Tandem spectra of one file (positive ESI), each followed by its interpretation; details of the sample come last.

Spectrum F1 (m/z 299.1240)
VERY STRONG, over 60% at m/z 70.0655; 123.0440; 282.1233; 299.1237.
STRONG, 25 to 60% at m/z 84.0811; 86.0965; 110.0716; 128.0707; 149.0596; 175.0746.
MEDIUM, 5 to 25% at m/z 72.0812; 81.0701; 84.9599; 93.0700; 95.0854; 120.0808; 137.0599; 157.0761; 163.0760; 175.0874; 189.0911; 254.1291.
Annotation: Small ions: 120.0808 C8H10N+, 95.0854 C7H11+, 93.0700 C7H9+, 86.0965 C5H12N+, 84.0811 C5H10N+, 81.0701 C6H9+, 72.0812 C4H10N+, 70.0655 C4H8N+. Often a marker: 120.0808 (phenylalanine immonium), 86.0965 (leucine or isoleucine immonium), 84.0811 (lysine or pipecolate immonium); isomers are possible. Formula: undetermined. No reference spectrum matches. tR 2.1 min.

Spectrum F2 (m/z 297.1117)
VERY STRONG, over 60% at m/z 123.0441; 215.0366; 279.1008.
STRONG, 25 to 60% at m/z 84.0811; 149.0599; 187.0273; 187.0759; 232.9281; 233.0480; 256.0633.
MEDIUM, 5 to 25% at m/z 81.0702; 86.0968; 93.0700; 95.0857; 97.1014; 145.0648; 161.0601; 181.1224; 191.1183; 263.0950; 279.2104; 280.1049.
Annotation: Losses from the precursor: H2O to 279.1008. Small ions: 97.1014 C7H13+, 95.0857 C7H11+, 93.0700 C7H9+, 86.0968 C5H12N+, 84.0811 C5H10N+, 81.0702 C6H9+. Often a marker: 86.0968 (leucine or isoleucine immonium), 84.0811 (lysine or pipecolate immonium); isomers are possible. Candidate ion formulas, none certain: C10H21N2O6S+ (score 0.17, explains 72%); C13H18ClN4O2+ (score 0.13, explains 82%). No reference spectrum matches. tR 2.2 min.

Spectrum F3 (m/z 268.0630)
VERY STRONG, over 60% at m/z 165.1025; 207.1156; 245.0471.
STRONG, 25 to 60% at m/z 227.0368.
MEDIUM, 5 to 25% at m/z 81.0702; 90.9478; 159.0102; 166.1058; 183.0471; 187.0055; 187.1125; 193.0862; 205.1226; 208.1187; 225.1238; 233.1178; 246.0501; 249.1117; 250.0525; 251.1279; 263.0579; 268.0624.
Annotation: Likely metal adduct ion. tR 2.4 min.

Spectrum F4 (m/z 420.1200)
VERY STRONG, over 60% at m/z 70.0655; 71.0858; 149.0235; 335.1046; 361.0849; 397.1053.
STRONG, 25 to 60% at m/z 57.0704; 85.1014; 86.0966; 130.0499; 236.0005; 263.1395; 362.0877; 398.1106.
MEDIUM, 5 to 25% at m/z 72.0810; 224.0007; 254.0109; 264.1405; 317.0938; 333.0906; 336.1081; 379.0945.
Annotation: Small ions: 130.0499 C5H8NO3+, 86.0966 C5H12N+, 85.1014 C6H13+, 72.0810 C4H10N+, 71.0858 C5H11+, 70.0655 C4H8N+, 57.0704 C4H9+. Often a marker: 86.0966 (leucine or isoleucine immonium), 70.0655 (proline immonium); isomers are possible. Formula: undetermined. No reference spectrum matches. tR 2.4 min.

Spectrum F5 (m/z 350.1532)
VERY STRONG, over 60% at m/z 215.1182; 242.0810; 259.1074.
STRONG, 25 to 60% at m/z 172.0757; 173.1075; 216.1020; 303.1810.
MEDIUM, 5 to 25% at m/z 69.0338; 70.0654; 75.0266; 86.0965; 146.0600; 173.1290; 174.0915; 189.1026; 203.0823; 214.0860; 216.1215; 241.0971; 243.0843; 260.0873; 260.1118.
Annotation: Small ions: 86.0965 C5H12N+, 70.0654 C4H8N+. Often a marker: 86.0965 (leucine or isoleucine immonium); isomers are possible. Candidate ion formulas, none certain: C17H24N3O3S+ (score 0.42, explains 91%). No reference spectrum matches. tR 1.8 min.

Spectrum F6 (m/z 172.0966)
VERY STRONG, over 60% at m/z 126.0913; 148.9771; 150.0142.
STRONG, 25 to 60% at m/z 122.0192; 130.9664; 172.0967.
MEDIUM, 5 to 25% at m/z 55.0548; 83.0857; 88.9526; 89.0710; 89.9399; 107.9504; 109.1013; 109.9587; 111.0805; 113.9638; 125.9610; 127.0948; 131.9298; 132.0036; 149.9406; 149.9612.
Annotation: Ion C8H14NO3+, likely [M+H]+ of C8H13NO3; structure open. Some main peaks are unassigned, so the spectrum may be mixed. tR 1.8 min.

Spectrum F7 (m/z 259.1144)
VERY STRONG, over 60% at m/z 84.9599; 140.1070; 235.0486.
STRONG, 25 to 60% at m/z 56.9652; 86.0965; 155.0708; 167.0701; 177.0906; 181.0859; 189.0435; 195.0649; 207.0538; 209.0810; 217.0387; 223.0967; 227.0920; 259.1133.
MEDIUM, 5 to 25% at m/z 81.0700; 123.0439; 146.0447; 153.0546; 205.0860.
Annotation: Small ions: 81.0700 C6H9+. Formula: undetermined. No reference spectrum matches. tR 1.8 min.

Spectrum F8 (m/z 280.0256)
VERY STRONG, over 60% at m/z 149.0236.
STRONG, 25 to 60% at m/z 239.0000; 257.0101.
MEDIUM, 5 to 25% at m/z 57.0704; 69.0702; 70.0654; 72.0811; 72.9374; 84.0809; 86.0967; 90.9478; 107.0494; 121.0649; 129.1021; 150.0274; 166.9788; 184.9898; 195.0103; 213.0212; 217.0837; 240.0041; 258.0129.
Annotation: Small ions: 72.0811 C4H10N+, 70.0654 C4H8N+, 69.0702 C5H9+, 57.0704 C4H9+. Often a marker: 70.0654 (proline immonium); isomers are possible. Formula: undetermined. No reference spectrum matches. tR 1.9 min.

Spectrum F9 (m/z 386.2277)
VERY STRONG, over 60% at m/z 386.2293 [C18H32N3O6+ precursor].
STRONG, 25 to 60% at m/z 110.0714 [C5H8N3+].
MEDIUM, 5 to 25% at m/z 70.0655 [C4H8N+]; 72.0811 [C4H10N+]; 84.0810 [C5H10N+]; 95.0608 [C5H7N2+]; 116.0707 [C5H10NO2+]; 136.0757 [C8H10NO+]; 152.0707 [C8H10NO2+]; 156.0772 [C6H10N3O2+]; 164.0707 [C9H10NO2+]; 170.0814 [C8H12NO3+]; 182.0808 [C9H12NO3+]; 340.2232 [C17H30N3O4+ loss of CH2O2].
WEAK, up to 5% at m/z 86.0965 [C5H12N+]; 112.0869 [C5H10N3+]; 122.0601 [C7H8NO+]; 138.0916 [C8H12NO+]; 162.0550 [C9H8NO2+]; 173.1284 [C8H17N2O2+]; 229.1550 [C11H21N2O3+ loss of C7H11NO3]; 363.0206.
Annotation: Ion C18H32N3O6+, likely [M+H]+ of C18H31N3O6; structure open. This scan alone may not settle the call. tR 1.6 min.

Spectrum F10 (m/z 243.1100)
VERY STRONG, over 60% at m/z 187.1232 [C12H15N2+ loss of C2O2]; 215.1183 [C13H15N2O+ loss of CO].
STRONG, 25 to 60% at m/z 160.1123 [C11H14N+ loss of C3HNO2].
MEDIUM, 5 to 25% at m/z 91.0543 [C7H7+ loss of C7H8N2O2]; 161.0968 [C11H13O+ loss of C3H2N2O]; 170.0967 [C12H12N+ loss of C2H3NO2]; 179.1069; 188.1267; 200.0758; 216.1216; 243.1132 [C14H15N2O2+ precursor].
WEAK, up to 5% at m/z 207.1020.
Annotation: Ion C14H15N2O2+, likely [M+H]+ of C14H14N2O2; structure open. tR 2.4 min.

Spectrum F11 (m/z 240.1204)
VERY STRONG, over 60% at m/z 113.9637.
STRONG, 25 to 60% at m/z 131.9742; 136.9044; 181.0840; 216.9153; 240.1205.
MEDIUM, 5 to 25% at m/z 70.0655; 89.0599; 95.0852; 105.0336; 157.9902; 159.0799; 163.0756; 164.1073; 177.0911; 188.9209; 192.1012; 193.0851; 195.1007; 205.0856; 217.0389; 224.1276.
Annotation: Small ions: 95.0852 C7H11+, 89.0599 C4H9O2+, 70.0655 C4H8N+. Often a marker: 70.0655 (proline immonium); isomers are possible. Formula: undetermined. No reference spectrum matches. tR 1.7 min.

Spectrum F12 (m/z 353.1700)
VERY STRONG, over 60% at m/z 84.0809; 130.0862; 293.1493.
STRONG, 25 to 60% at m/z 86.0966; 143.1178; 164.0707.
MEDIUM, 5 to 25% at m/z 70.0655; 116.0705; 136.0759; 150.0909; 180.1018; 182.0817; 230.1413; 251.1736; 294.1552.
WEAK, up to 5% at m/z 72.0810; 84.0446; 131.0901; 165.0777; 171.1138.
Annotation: Losses from the precursor: C2H4O2 to 293.1493. Small ions: 116.0705 C5H10NO2+, 86.0966 C5H12N+, 84.0809 C5H10N+, 70.0655 C4H8N+. Often a marker: 86.0966 (leucine or isoleucine immonium), 84.0809 (lysine or pipecolate immonium), 70.0655 (proline immonium); isomers are possible. Candidate ion formulas, none certain: C17H25N2O6+ (score 0.32, explains 92%). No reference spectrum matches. tR 1.8 min.

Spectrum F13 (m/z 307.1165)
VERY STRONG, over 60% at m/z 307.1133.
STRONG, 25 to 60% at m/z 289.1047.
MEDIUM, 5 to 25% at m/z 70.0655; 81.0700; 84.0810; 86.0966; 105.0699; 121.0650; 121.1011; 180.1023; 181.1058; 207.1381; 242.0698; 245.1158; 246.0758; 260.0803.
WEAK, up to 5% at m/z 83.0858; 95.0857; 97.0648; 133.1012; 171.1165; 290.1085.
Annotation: Losses from the precursor: H2O to 289.1047. Small ions: 171.1165 C13H15+, 133.1012 C10H13+, 105.0699 C8H9+, 95.0857 C7H11+, 86.0966 C5H12N+, 84.0810 C5H10N+, 83.0858 C6H11+, 81.0700 C6H9+, 70.0655 C4H8N+. Often a marker: 86.0966 (leucine or isoleucine immonium), 84.0810 (lysine or pipecolate immonium), 70.0655 (proline immonium); isomers are possible. Formula: undetermined. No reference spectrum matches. tR 2.3 min.

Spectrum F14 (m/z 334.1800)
VERY STRONG, over 60% at m/z 123.0441 [C7H7O2+]; 175.0754 [C11H11O2+ loss of C3H17N3O2S].
STRONG, 25 to 60% at m/z 127.0866 [C6H11N2O+]; 149.0598 [C9H9O2+ loss of C5H19N3O2S]; 175.0902 [C7H15N2OS+ loss of C7H13NO3]; 299.1277.
MEDIUM, 5 to 25% at m/z 81.0702 [C6H9+]; 86.0968 [C5H12N+]; 95.0856 [C7H11+]; 105.0697 [C8H9+]; 107.0854 [C8H11+]; 119.0857 [C9H11+]; 137.0598 [C8H9O2+ loss of C6H19N3O2S]; 145.1012 [C11H13+ loss of C3H15N3O4S]; 147.1168 [C11H15+ loss of C3H13N3O4S]; 159.1172 [C12H15+ loss of C2H13N3O4S]; 163.0753 [C10H11O2+ loss of C4H17N3O2S]; 193.0856 [C11H13O3+ loss of C3H15N3OS]; 241.0722; 279.2104; 297.2203; 315.2318.
Annotation: Ion C14H28N3O4S+, likely [M+H]+ of C14H27N3O4S; structure open. This scan alone may not settle the call. tR 2.1 min.
Chance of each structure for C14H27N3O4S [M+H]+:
  Ala-Met-Ile, CCC(C)C(NC(=O)C(CCSC)NC(=O)C(C)N)C(=O)O 0.20
  something else 0.80

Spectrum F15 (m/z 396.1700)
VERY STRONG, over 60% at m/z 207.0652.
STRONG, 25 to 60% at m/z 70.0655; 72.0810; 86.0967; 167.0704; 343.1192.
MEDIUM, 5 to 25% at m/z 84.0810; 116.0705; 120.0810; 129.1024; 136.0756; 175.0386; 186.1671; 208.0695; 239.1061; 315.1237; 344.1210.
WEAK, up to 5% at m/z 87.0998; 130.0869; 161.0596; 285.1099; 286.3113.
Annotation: Small ions: 120.0810 C8H10N+, 116.0705 C5H10NO2+, 86.0967 C5H12N+, 84.0810 C5H10N+, 72.0810 C4H10N+, 70.0655 C4H8N+. Often a marker: 86.0967 (leucine or isoleucine immonium), 84.0810 (lysine or pipecolate immonium), 70.0655 (proline immonium); isomers are possible. Formula: undetermined. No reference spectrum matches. tR 2.0 min.

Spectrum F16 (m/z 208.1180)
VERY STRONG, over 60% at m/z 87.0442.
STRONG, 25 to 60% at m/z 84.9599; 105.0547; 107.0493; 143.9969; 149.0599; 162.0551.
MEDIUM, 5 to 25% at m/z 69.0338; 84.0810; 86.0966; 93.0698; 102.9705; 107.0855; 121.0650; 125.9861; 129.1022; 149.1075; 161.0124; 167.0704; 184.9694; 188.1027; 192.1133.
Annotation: Ion formula C8H18NO5+; adduct and structure open. This scan alone may not settle the call. Some main peaks are unassigned, so the spectrum may be mixed. tR 1.7 min.

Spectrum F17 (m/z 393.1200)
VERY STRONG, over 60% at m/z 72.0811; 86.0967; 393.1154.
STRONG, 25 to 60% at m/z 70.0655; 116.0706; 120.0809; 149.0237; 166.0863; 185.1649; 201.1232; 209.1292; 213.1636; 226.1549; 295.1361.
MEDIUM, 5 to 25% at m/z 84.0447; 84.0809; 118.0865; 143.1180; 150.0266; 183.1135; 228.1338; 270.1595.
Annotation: Small ions: 120.0809 C8H10N+, 118.0865 C5H12NO2+, 116.0706 C5H10NO2+, 86.0967 C5H12N+, 84.0809 C5H10N+, 84.0447 C4H6NO+, 72.0811 C4H10N+, 70.0655 C4H8N+. Often a marker: 120.0809 (phenylalanine immonium), 86.0967 (leucine or isoleucine immonium), 84.0809 (lysine or pipecolate immonium); isomers are possible. Formula: undetermined. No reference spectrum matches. tR 2.1 min.

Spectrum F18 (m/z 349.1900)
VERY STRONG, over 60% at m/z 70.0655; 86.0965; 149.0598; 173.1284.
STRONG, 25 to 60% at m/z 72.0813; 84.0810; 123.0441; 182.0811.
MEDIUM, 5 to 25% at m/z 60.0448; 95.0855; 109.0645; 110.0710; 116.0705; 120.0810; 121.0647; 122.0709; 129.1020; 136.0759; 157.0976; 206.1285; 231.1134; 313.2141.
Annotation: Losses from the precursor: HCl to 313.2141. Small ions: 122.0709 C6H8N3+, 120.0810 C8H10N+, 116.0705 C5H10NO2+, 95.0855 C7H11+, 86.0965 C5H12N+, 84.0810 C5H10N+, 72.0813 C4H10N+, 70.0655 C4H8N+, 60.0448 C2H6NO+. Often a marker: 86.0965 (leucine or isoleucine immonium), 84.0810 (lysine or pipecolate immonium), 70.0655 (proline immonium); isomers are possible. Formula: undetermined. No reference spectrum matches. tR 1.9 min.

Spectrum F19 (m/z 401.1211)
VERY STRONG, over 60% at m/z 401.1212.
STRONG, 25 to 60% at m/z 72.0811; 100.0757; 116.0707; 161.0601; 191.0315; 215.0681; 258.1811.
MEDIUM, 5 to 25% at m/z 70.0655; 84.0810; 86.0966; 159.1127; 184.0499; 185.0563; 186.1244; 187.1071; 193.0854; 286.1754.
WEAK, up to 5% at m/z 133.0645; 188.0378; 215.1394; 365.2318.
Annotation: Small ions: 116.0707 C5H10NO2+, 86.0966 C5H12N+, 84.0810 C5H10N+, 72.0811 C4H10N+, 70.0655 C4H8N+. Often a marker: 86.0966 (leucine or isoleucine immonium), 84.0810 (lysine or pipecolate immonium), 70.0655 (proline immonium); isomers are possible. Formula: undetermined. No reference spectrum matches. tR 1.9 min.

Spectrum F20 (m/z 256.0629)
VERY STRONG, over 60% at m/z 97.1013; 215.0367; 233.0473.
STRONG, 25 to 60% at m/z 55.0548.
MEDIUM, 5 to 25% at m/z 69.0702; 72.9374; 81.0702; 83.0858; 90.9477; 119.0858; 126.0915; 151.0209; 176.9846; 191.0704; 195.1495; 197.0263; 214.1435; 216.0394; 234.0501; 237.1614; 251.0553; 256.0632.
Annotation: Small ions: 119.0858 C9H11+, 97.1013 C7H13+, 83.0858 C6H11+, 81.0702 C6H9+, 69.0702 C5H9+, 55.0548 C4H7+. Formula: undetermined. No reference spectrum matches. tR 2.4 min.

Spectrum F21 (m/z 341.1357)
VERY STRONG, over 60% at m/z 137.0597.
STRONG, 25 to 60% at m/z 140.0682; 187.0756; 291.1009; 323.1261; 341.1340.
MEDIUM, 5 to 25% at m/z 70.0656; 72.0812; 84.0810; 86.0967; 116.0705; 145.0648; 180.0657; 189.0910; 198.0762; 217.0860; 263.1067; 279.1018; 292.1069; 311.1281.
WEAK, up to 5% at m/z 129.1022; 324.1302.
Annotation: Losses from the precursor: H2O to 323.1261. Small ions: 116.0705 C5H10NO2+, 86.0967 C5H12N+, 84.0810 C5H10N+, 72.0812 C4H10N+, 70.0656 C4H8N+. Often a marker: 86.0967 (leucine or isoleucine immonium), 84.0810 (lysine or pipecolate immonium), 70.0656 (proline immonium); isomers are possible. Formula: undetermined. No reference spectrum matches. tR 2.2 min.

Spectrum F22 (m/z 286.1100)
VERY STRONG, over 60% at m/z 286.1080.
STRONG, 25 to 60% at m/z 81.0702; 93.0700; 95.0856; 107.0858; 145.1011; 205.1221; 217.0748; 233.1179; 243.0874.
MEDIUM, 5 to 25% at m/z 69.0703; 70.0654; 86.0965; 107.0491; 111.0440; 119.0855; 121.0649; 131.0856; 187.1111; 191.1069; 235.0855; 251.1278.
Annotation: Small ions: 145.1011 C11H13+, 131.0856 C10H11+, 119.0855 C9H11+, 107.0858 C8H11+, 95.0856 C7H11+, 93.0700 C7H9+, 86.0965 C5H12N+, 81.0702 C6H9+, 70.0654 C4H8N+, 69.0703 C5H9+. Often a marker: 86.0965 (leucine or isoleucine immonium), 70.0654 (proline immonium); isomers are possible. Formula: undetermined. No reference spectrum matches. tR 2.2 min.

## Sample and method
Organism or sample type: Rattus norvegicus
MS platform: Q Exactive
Preparation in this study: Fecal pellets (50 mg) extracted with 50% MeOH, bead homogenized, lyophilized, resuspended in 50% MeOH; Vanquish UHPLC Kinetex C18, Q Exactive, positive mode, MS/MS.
Material: feces
Dataset: ONR RatStudy
